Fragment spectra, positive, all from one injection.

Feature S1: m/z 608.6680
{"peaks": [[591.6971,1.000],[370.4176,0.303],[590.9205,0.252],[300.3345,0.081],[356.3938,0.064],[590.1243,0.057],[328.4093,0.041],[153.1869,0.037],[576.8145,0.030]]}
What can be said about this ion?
Tentative composition C41H86NO+. A better scan would help confirm this. RT = 70.3 min

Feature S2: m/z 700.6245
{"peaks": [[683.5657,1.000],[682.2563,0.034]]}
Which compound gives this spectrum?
Tentative composition C42H86NO4S+. A better scan would help confirm this. Some main peaks are unassigned, so the spectrum may be mixed. RT = 70.3 min

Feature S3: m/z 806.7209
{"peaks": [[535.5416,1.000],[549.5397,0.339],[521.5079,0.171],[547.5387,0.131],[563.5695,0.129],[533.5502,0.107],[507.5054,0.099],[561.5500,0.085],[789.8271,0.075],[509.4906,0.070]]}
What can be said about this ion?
Ion C50H96NO6+, likely [M+NH4]+ of C50H92O6; structure open. A better scan would help confirm this. RT = 70.3 min

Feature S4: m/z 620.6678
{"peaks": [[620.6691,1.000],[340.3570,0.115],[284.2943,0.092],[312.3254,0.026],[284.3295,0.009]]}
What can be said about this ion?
Fragments: 340.3570 C22H46NO+, 312.3254 C20H42NO+, 284.2943 C18H38NO+. Tentative composition C42H86NO+. RT = 70.4 min.
Structure candidates for C42H85NO [M+H]+, most likely first: N-icosyldocosanamide, CCCCCCCCCCCCCCCCCCCCCC(=O)NCCCCCCCCCCCCCCCCCCCC: 0.30 | N-docosylicosanamide, CCCCCCCCCCCCCCCCCCCCCCNC(=O)CCCCCCCCCCCCCCCCCCC: 0.12 | N-tetracosyloctadecanamide, CCCCCCCCCCCCCCCCCCCCCCCCNC(=O)CCCCCCCCCCCCCCCCC: 0.06 | none of these: 0.52

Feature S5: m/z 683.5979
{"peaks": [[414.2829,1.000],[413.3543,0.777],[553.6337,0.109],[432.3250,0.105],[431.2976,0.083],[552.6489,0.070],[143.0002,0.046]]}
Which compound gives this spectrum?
Tentative composition C42H83O4S+. A better scan would help confirm this. RT = 70.4 min

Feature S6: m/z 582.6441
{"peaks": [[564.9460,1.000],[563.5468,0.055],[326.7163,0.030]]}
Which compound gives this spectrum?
Reads as inorganic or metal-containing ion. RT = 70.4 min

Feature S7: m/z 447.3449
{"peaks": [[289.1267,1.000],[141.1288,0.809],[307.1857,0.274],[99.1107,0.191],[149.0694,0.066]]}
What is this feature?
Tentative composition C28H47O4+. A better scan would help confirm this. Some main peaks are unassigned, so the spectrum may be mixed. RT = 70.4 min

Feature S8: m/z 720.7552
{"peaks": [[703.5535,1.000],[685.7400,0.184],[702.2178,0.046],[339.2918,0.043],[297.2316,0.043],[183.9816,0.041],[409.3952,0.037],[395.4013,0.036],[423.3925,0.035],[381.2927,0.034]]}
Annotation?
Tentative composition C48H98NO2+. A better scan would help confirm this. Some main peaks are unassigned, so the spectrum may be mixed. RT = 70.6 min

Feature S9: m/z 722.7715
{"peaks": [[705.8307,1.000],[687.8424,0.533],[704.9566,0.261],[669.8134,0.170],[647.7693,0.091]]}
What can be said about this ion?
Tentative composition C48H100NO2+. Some main peaks are unassigned, so the spectrum may be mixed. RT = 70.6 min

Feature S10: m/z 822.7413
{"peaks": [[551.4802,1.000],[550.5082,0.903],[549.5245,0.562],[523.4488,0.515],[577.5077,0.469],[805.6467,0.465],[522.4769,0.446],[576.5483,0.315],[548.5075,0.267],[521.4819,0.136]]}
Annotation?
Tentative composition C51H98NO6+. The selected precursor is its M+2 isotope peak. RT = 70.6 min

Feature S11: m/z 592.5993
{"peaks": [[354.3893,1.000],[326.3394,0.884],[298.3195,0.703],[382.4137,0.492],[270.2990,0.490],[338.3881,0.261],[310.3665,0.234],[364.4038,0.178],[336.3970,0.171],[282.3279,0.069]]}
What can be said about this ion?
Tentative composition C39H78NO2+. A better scan would help confirm this. RT = 70.7 min

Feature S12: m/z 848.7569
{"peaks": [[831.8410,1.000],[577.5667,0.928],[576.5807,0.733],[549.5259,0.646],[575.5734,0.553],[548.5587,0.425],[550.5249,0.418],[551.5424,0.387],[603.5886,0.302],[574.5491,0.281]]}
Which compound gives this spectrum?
Tentative composition C53H100NO6+. The selected precursor is its M+2 isotope peak. RT = 70.7 min

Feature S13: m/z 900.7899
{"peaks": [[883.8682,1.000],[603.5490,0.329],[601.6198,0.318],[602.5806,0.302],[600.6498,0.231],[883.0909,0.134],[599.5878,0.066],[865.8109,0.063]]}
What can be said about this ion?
Tentative composition C57H104NO6+. The selected precursor is its M+2 isotope peak. RT = 70.9 min

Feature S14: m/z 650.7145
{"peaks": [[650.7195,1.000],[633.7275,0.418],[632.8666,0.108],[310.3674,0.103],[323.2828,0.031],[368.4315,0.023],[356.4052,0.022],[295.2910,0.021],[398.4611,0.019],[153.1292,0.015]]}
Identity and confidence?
Reads as inorganic or metal-containing ion. RT = 71.0 min

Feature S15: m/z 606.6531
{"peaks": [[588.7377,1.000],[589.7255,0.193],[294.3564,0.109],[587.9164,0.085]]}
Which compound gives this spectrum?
Reads as inorganic or metal-containing ion. A better scan would help confirm this. RT = 71.0 min

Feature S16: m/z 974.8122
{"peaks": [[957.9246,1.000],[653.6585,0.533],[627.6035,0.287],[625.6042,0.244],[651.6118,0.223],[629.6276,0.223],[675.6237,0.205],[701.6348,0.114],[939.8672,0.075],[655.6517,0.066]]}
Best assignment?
Tentative composition C63H108NO6+. RT = 71.1 min

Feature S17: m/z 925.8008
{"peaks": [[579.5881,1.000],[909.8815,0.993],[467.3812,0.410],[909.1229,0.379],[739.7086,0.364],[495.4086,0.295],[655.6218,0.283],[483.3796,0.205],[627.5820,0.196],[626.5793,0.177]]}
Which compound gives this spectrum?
Tentative composition C59H106NO6+. The selected precursor is its M+1 isotope peak. RT = 71.1 min

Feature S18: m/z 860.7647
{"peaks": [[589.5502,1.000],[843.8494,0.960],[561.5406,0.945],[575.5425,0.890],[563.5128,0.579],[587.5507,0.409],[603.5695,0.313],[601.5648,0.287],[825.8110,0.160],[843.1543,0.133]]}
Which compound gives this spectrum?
Assigned ions: 603.5695 C40H75O3+, 589.5502 C39H73O3+. Tentative composition C54H102NO6+. RT = 71.2 min

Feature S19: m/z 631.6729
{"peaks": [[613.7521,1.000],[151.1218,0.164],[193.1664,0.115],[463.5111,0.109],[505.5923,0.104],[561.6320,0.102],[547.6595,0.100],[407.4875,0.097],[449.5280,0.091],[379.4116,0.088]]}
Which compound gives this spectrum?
Tentative composition C44H87O+. Another ion of the same compound would help confirm this. RT = 71.3 min

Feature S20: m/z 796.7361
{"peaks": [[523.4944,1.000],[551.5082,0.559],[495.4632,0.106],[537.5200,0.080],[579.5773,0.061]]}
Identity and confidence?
Tentative composition C49H98NO6+. A better scan would help confirm this. RT = 71.3 min

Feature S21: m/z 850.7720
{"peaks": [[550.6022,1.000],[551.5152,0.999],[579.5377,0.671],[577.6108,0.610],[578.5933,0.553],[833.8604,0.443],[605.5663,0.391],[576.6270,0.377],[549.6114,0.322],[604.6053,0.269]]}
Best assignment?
Tentative composition C53H102NO6+. The selected precursor is its M+2 isotope peak. RT = 71.3 min

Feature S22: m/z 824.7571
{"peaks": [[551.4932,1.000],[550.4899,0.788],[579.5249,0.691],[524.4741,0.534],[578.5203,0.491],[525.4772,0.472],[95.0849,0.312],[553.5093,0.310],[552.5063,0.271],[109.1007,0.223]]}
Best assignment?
Tentative composition C51H100NO6+. The selected precursor is its M+2 isotope peak. RT = 71.4 min

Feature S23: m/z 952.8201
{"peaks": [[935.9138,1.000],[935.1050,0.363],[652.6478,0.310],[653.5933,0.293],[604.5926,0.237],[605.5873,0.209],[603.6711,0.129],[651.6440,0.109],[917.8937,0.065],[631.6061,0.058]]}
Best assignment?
Tentative composition C61H108NO6+. The selected precursor is its M+2 isotope peak. RT = 71.4 min

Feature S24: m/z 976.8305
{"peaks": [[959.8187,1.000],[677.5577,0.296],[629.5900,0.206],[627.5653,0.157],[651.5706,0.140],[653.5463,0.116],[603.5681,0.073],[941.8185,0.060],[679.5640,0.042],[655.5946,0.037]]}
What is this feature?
Peaks explained: 653.5463 C43H73O4+, 651.5706 C44H75O3+, 603.5681 C40H75O3+. The ion is C63H110NO6+. Some main peaks are unassigned, so the spectrum may be mixed. RT = 71.5 min

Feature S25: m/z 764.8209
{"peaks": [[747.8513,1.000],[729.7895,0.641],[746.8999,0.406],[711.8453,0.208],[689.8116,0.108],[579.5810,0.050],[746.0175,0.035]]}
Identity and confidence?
Tentative composition C51H106NO2+. A better scan would help confirm this. Some main peaks are unassigned, so the spectrum may be mixed. RT = 71.6 min

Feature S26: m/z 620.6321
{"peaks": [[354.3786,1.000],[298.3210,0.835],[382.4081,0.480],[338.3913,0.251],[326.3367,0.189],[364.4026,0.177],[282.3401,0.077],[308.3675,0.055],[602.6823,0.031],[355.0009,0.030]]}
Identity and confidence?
Tentative composition C41H82NO2+. RT = 71.6 min

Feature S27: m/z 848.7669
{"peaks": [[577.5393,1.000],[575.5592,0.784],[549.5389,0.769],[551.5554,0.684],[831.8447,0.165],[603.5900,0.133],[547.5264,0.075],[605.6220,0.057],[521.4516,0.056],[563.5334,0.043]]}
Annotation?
Tentative composition C53H102NO6+. RT = 71.7 min

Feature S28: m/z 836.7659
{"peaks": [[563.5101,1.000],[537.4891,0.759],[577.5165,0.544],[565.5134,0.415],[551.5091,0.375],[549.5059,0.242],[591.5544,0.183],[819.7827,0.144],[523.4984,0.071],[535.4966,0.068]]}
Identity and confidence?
Tentative composition C52H102NO6+. A better scan would help confirm this. RT = 71.8 min

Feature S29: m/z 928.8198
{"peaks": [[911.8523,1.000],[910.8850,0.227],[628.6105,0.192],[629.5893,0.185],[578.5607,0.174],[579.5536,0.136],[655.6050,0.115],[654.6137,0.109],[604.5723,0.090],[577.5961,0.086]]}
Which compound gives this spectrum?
Tentative composition C59H108NO6+. The selected precursor is its M+2 isotope peak. RT = 71.8 min

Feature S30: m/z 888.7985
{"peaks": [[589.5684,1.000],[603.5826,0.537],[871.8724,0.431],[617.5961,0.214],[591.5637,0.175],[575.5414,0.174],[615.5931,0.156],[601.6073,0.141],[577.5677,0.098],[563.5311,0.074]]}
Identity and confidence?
The ion is C56H106NO6+. A better scan would help confirm this. RT = 71.9 min

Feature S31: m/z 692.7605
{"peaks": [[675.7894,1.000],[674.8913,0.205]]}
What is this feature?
Reads as inorganic or metal-containing ion. A better scan would help confirm this. RT = 71.9 min

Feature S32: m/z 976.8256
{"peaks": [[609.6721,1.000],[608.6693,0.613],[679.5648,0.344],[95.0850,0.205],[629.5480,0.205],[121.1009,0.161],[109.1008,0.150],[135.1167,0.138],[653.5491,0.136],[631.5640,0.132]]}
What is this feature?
Peaks explained: 679.5648 C45H75O4+, 608.6693 C41H86NO+. The ion is C63H110NO6+. Class: Glycerolipids. RT = 71.9 min

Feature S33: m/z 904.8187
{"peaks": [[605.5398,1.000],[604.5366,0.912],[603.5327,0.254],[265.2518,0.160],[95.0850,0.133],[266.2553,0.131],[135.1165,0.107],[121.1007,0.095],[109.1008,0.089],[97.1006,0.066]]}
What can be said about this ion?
Small ions: 135.1165 C10H15+, 121.1007 C9H13+, 95.0850 C7H11+. RT = 72.1 min

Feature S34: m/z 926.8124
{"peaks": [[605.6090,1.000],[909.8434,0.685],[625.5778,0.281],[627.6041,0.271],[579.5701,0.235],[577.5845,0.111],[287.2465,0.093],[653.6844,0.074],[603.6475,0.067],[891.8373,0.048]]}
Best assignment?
Tentative composition C59H108NO6+. RT = 72.2 min

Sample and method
Sample origin: Homo sapiens
Acquired on: LTQ Orbitrap Velos
Material: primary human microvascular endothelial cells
Time: 12 h
Treatment: icMERS-CoV infection
Extract: MPLEx chloroform phase (lipids)
Method: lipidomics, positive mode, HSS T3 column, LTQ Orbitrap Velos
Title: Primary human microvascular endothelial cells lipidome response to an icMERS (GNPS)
Tags: omics, lipidomics, MERS-CoV
Repository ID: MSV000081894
